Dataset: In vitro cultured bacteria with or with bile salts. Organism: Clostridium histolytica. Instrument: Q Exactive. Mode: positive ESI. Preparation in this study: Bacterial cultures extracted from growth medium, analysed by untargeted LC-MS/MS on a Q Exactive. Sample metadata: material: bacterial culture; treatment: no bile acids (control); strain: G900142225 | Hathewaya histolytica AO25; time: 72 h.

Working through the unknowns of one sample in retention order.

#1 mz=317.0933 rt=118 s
HIGH [> 50 %]: [86.097 [C5H12N+]	253.095 [C13H14N2NaO2+]	317.093 [precursor]]
MID [15–50 %]: [70.065 [C4H8N+]	72.081 [C4H10N+]	84.081 [C5H10N+]	110.071	116.071 [C5H10NO2+]	173.128	201.124]
LOW [≤ 15 %]: [87.055 [C3H7N2O+]	90.977	102.055 [C4H8NO2+]	120.081 [C8H10N+]	129.102 [C6H13N2O+]	142.123 [C8H16NO+]	153.109	254.100]
Annotation: C14H18N2NaO3S+; most likely C14H18N2O3S as [M+Na]+. No structure assigned. Class: Carboxylic acids and derivatives. This ion alone may not settle the call. (p = 0.89)

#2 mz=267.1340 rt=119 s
HIGH [> 50 %]: [74.060 [C3H8NO+]	162.022	166.086 [C9H12NO2+]]
MID [15–50 %]: [86.097 [C5H12N+]	120.081 [C8H10N+]	155.043	227.139]
LOW [≤ 15 %]: [56.050 [C3H6N+]	58.066 [C3H8N+]	70.065 [C4H8N+]	72.081 [C4H10N+]	74.006	84.044 [C4H6NO+]	91.890	113.964	116.016	167.090	267.134 [precursor]]
Annotation: Tentatively H-Thr-Phe-OH, CC(O)C(N)C(=O)NC(Cc1ccccc1)C(=O)O or a related isomer (C13H18N2O4, [M+H]+). Class: Carboxylic acids and derivatives. (p = 0.63).
Chance of each structure for C13H18N2O4 [M+H]+: H-Thr-Phe-OH, CC(O)C(N)C(=O)NC(Cc1ccccc1)C(=O)O (0.63); other (0.37)

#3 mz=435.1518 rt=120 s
HIGH [> 50 %]: [70.065 [C4H8N+]	143.045 [C5H7N2O3+]	274.119 [C14H16N3O3+]]
MID [15–50 %]: [70.029 [C3H4NO+]	72.081 [C4H10N+]	84.081 [C5H10N+]	86.097 [C5H12N+]	129.102 [C6H13N2O+]	130.065 [C9H8N+]	132.081 [C9H10N+]	158.084 [C10H10N2+•]	159.092 [C10H11N2+]	169.076 [C11H9N2+]	187.087 [C11H11N2O+]	245.092 [C13H13N2O3+]	256.108 [C14H14N3O2+]	284.103 [C15H14N3O3+]	302.114 [C15H16N3O4+]]
Annotation: Tentatively NC(CC(=O)O)C(=O)NC(Cc1c[nH]c2ccccc12)C(=O)NC(CC(=O)O)C(=O)O or a related isomer (C19H22N4O8, [M+H]+). Class: Polypeptides. (p = 0.59).
Chance of each structure for C19H22N4O8 [M+H]+: NC(CC(=O)O)C(=O)NC(Cc1c[nH]c2ccccc12)C(=O)NC(CC(=O)O)C(=O)O (0.59); other (0.41)

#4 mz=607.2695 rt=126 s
HIGH [> 50 %]: [70.065 [C4H8N+]	86.060 [C4H8NO+]]
MID [15–50 %]: [84.081 [C5H10N+]	129.102 [C6H13N2O+]]
LOW [≤ 15 %]: [60.045 [C2H6NO+]	68.050 [C4H6N+]	71.069	72.081 [C4H10N+]	84.044 [C4H6NO+]	86.096 [C5H12N+]	101.071 [C4H9N2O+]	127.087 [C6H11N2O+]	143.082 [C6H11N2O2+]	155.082 [C7H11N2O2+]	171.077 [C7H11N2O3+]	173.092 [C7H13N2O3+]	375.200	478.228 [C20H33N5NaO7+]]
Annotation: C25H40N6NaO10+; most likely C25H40N6O10 as [M+Na]+. No structure assigned. Class: Polypeptides. This ion alone may not settle the call. (p = 0.87)

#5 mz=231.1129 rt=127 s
HIGH [> 50 %]: [86.096	158.096 [C11H12N+]]
MID [15–50 %]: [100.040 [C4H6NO2+]	114.055 [C5H8NO2+]	132.102	146.061 [C9H8NO+]	168.081 [C12H10N+]	188.071 [C11H10NO2+]	214.086 [C13H12NO2+]	231.113 [precursor]]
LOW [≤ 15 %]: [70.066 [C4H8N+]	72.081 [C4H10N+]	81.070 [C6H9+]	130.066 [C9H8N+ indolylmethyl (quinolinium)]	133.061	159.100	168.102	214.108]
Annotation: [M+H]+ of C13H14N2O2, probably Tetrahydroharman-3-carboxylic acid, CC1NC(C(=O)O)Cc2c1[nH]c1ccccc21. Class: Harmala alkaloids. (p = 0.88).
Chance of each structure for C13H14N2O2 [M+H]+: Tetrahydroharman-3-carboxylic acid, CC1NC(C(=O)O)Cc2c1[nH]c1ccccc21 (0.88); other (0.12)

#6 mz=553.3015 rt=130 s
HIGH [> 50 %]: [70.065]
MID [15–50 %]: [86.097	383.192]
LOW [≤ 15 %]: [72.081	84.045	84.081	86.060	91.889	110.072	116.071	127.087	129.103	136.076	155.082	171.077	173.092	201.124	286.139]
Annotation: Candidate ion formulas, none certain: C30H41N4O6+ (score 0.08, explains 91%). Low-mass fragments fit 173.092 C7H13N2O3+, 171.077 C7H11N2O3+, 155.082 C7H11N2O2+, 129.103 C6H13N2O+, 127.087 C6H11N2O+, 116.071 C5H10NO2+, 110.072 C5H8N3+, 86.097 C5H12N+, 86.060 C4H8NO+, 84.081 C5H10N+, 72.081 C4H10N+, 70.065 C4H8N+.

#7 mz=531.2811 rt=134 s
HIGH [> 50 %]: [70.065 [C4H8N+]]
MID [15–50 %]: [72.081 [C4H10N+]	84.044 [C4H6NO+]	84.081 [C5H10N+]	86.097 [C5H12N+]	101.071 [C4H9N2O+]	129.102 [C6H13N2O+]	172.072 [C6H10N3O3+]	173.056 [C6H9N2O4+]	190.083 [C6H12N3O4+]	203.103 [C8H15N2O4+]	301.114 [C11H17N4O6+]]
LOW [≤ 15 %]: [86.060 [C4H8NO+]	127.050 [C5H7N2O2+]	145.061 [C5H9N2O3+]	183.113 [C9H15N2O2+]	283.103 [C11H15N4O5+]	300.155 [C13H22N3O5+]]
Annotation: Best ion formula, uncertain: C27H39N4O7+. (p = 0.55)

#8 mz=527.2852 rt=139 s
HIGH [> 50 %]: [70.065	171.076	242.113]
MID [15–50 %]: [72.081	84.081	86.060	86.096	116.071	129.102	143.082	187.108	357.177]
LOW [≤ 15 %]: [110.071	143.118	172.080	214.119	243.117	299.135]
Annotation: Low-mass fragments fit 171.076 C7H11N2O3+, 143.118 C7H15N2O+, 143.082 C6H11N2O2+, 129.102 C6H13N2O+, 116.071 C5H10NO2+, 110.071 C5H8N3+, 86.096 C5H12N+, 86.060 C4H8NO+, 84.081 C5H10N+, 72.081 C4H10N+, 70.065 C4H8N+.
